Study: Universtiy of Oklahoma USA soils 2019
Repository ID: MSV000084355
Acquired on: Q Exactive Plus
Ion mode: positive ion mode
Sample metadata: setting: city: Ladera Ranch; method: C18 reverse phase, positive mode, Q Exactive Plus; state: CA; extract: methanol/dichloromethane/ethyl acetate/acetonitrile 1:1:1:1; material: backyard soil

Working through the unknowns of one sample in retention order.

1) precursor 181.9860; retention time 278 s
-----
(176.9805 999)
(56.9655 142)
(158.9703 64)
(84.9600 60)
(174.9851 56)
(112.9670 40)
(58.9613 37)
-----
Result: Likely inorganic or metal-containing ion. Confidence 0.80.

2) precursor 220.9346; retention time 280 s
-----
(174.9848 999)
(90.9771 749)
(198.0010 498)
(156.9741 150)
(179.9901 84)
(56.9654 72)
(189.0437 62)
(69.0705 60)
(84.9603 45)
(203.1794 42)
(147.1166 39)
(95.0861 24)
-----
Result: Likely inorganic or metal-containing ion. Confidence 0.80.

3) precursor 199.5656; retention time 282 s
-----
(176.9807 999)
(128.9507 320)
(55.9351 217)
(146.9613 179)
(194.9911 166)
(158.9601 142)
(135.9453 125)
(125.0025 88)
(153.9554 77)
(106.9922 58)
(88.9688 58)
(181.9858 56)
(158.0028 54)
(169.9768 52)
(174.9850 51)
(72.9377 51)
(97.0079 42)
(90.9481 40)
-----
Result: Likely inorganic or metal-containing ion. Confidence 0.80.

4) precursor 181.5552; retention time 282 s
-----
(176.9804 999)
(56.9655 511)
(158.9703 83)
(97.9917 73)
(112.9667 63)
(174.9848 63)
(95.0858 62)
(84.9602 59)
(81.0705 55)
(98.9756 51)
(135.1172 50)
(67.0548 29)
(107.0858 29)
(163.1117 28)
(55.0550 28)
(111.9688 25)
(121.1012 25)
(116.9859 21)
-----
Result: Likely inorganic or metal-containing ion. Confidence 0.80.

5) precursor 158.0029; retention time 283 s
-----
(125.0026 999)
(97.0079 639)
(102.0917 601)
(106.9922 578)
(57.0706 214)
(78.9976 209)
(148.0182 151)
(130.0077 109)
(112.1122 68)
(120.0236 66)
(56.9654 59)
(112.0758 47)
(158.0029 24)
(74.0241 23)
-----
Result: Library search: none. Formula: undetermined. Losses from the precursor: CO to 130.0077.

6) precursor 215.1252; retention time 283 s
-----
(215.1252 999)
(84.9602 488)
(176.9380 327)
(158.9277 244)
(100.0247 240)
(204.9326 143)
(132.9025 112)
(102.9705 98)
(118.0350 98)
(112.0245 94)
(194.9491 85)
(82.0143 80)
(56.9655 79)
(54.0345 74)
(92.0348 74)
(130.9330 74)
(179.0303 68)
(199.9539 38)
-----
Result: Likely inorganic or metal-containing ion. A better scan would help confirm this. Confidence 0.78.

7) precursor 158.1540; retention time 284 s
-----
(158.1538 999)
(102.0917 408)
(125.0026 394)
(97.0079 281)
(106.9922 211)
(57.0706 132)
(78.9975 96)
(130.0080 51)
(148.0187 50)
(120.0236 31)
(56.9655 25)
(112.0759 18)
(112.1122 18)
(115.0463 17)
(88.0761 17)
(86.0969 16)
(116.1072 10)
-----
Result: Ion C9H20NO+, likely [M+H]+ of C9H19NO; structure open.

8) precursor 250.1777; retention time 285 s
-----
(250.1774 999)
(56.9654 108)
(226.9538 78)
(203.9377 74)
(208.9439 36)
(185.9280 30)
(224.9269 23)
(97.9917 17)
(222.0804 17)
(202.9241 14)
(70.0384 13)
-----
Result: The ion is C13H25NNaO2+. This ion alone may not settle the call.

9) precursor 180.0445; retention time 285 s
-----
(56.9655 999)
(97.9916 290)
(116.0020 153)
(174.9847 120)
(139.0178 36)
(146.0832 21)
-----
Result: Probably not a sample metabolite as such: calcium adduct ion, CaC6H10N3O+. Confidence 0.59.

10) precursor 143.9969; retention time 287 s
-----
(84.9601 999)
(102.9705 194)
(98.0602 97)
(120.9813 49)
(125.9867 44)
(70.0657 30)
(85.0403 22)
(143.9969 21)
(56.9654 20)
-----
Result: Probably not a sample metabolite as such: calcium adduct ion, CaC4H5N2Na+. Confidence 0.80.

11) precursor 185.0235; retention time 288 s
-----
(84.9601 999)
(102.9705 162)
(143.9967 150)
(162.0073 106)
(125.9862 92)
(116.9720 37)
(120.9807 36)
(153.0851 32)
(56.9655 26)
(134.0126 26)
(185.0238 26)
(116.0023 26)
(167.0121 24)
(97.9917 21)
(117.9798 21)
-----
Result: Probably not a sample metabolite as such: calcium adduct ion, CaC5H9N2O3+. Confidence 0.93.

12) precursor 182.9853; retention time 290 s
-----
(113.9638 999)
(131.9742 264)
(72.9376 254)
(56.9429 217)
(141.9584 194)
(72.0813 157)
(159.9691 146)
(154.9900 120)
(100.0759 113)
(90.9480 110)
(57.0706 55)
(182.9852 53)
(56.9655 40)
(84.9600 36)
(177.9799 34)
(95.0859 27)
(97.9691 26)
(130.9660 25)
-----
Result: Likely inorganic or metal-containing ion. Confidence 0.80.

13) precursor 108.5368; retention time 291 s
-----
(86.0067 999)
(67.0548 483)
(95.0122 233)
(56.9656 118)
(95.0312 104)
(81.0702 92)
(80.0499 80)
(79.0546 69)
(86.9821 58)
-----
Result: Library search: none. Formula: undetermined.

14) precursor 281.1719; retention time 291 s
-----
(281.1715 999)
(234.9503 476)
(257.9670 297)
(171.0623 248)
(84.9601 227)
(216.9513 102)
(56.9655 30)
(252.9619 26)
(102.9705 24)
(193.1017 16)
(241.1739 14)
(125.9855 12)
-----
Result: Likely inorganic or metal-containing ion. Confidence 0.80.

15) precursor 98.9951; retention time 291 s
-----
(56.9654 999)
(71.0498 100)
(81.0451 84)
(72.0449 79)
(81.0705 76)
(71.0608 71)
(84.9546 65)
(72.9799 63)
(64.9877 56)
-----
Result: Likely inorganic or metal-containing ion. A better scan would help confirm this. Confidence 0.78.

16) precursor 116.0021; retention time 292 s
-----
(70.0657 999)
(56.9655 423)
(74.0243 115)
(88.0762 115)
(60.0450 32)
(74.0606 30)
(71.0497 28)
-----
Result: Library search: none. Formula: undetermined.

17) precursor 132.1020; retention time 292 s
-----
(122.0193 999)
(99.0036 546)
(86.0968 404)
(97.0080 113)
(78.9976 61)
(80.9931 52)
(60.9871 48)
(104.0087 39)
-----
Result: The ion is C6H14NO2+. Some main peaks are unassigned, so the spectrum may be mixed.

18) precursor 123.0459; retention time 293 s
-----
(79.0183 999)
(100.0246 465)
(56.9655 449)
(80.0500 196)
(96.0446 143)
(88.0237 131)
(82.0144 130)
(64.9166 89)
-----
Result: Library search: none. Formula: undetermined. Low-mass fragments fit 79.0183 C5H3O+.

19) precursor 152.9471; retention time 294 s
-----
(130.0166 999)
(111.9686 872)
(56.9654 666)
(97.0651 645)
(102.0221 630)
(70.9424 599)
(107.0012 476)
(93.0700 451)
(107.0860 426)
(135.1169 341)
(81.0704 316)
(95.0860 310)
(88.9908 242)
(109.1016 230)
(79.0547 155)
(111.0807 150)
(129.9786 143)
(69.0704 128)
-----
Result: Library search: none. Formula: undetermined.

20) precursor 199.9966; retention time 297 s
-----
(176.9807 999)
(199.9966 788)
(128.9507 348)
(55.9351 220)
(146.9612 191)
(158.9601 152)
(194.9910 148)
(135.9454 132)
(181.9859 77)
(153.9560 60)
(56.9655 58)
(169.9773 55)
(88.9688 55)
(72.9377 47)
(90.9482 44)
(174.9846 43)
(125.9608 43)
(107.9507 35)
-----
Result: Likely inorganic or metal-containing ion. Confidence 0.80.

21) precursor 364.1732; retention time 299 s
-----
(364.1722 999) = C17H27NNaO6+ (precursor)
(304.1514 145) = C15H23NNaO4+ (C2H4O2 lost)
(162.1273 120) = C11H16N+
(340.9075 66)
(322.8973 32)
(79.0546 31) = C6H7+
(244.1306 26) = C13H19NNaO2+
(106.0653 14) = C7H8N+
(294.9017 12)
(93.0700 12) = C7H9+
(133.0887 11)
(84.9604 11)
(312.9133 10)
(345.9131 8)
(56.9656 7)
(145.1003 7)
(147.1044 7)
(84.0813 6) = C5H10N+
-----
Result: Ion formula probably C17H27NNaO6+. Confidence 0.68.

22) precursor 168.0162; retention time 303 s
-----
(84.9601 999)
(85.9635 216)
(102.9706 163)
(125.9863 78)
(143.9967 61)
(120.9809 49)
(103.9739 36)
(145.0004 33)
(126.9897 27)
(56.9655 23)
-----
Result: Likely inorganic or metal-containing ion. Confidence 0.80.

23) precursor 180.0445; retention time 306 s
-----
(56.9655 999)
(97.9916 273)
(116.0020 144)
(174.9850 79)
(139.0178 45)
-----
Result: Probably not a sample metabolite as such: calcium adduct ion, CaC6H10N3O+. Confidence 0.59.

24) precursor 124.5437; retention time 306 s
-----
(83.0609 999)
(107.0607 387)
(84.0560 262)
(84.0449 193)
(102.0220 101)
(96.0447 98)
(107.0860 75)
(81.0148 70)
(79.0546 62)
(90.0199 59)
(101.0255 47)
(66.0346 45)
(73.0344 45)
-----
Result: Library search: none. Formula: undetermined.

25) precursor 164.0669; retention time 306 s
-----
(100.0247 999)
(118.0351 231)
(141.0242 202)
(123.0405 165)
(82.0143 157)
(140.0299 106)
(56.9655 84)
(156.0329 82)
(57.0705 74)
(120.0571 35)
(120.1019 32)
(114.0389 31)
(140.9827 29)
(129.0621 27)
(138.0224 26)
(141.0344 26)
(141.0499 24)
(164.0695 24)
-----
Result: Probably not a sample metabolite as such: magnesium adduct ion, MgC6H10N3O+. Confidence 0.56.
